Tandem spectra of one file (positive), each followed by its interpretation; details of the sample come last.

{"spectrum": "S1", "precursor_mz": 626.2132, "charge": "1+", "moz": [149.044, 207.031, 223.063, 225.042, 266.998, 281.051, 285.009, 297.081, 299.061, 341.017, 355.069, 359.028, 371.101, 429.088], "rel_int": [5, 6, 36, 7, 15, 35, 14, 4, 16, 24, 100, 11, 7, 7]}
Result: Formula: undetermined. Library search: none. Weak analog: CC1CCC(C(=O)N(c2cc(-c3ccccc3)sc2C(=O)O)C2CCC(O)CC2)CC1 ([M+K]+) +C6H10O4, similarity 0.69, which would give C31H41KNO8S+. Elutes at 15.9 min.

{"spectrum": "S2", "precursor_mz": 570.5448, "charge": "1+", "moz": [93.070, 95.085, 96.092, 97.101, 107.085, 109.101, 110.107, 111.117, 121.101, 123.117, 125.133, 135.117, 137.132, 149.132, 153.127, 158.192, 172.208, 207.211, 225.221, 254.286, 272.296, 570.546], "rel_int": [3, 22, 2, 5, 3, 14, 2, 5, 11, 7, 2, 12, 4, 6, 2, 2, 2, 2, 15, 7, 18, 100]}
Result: Low-mass fragments fit 153.127 C10H17O+, 149.132 C11H17+, 137.132 C10H17+, 135.117 C10H15+, 125.133 C9H17+, 123.117 C9H15+, 121.101 C9H13+, 111.117 C8H15+, 109.101 C8H13+, 107.085 C8H11+, 97.101 C7H13+, 95.085 C7H11+, 93.070 C7H9+. Formula: undetermined. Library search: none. Elutes at 15.8 min.

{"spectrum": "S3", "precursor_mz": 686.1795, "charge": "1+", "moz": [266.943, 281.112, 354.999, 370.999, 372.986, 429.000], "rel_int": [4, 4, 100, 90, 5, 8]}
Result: Likely siloxane background ion. This scan alone may not settle the call. Estimated probability 0.93. Elutes at 15.8 min.

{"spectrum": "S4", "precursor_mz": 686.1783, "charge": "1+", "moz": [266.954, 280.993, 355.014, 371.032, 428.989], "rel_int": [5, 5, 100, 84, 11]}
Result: Likely siloxane background ion. This scan alone may not settle the call. Estimated probability 0.93. Elutes at 15.7 min.

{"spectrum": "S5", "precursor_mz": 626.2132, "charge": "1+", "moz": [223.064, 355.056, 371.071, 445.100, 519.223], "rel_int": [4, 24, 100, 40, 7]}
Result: Likely siloxane background ion. This scan alone may not settle the call. Estimated probability 0.93. Elutes at 15.9 min.

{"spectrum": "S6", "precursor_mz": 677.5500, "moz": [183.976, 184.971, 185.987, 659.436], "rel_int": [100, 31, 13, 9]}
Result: Likely inorganic or metal-containing ion. Estimated probability 0.80. Elutes at 15.6 min.

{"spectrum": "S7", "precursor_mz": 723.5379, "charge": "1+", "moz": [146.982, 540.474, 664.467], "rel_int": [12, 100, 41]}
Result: Tentatively the lipid SM 34:2;O2 (C39H77N2O6P, [M+Na]+). Estimated probability 0.55. Elutes at 16.1 min.
Peak formulas, by exact mass: 146.982 C2H5NaO4P+; 664.467 C36H68NNaO6P+ (loss of C3H9N)

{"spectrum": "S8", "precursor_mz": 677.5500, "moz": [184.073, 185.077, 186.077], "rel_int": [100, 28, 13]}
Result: Likely inorganic or metal-containing ion. This scan alone may not settle the call. Estimated probability 0.77. Elutes at 15.8 min.

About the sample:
Organism: Homo sapiens
Instrument: LTQ Velos ETD
Clinical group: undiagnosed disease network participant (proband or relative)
Material: blood plasma
Method: LC-MS/MS lipidomics, positive mode
Title: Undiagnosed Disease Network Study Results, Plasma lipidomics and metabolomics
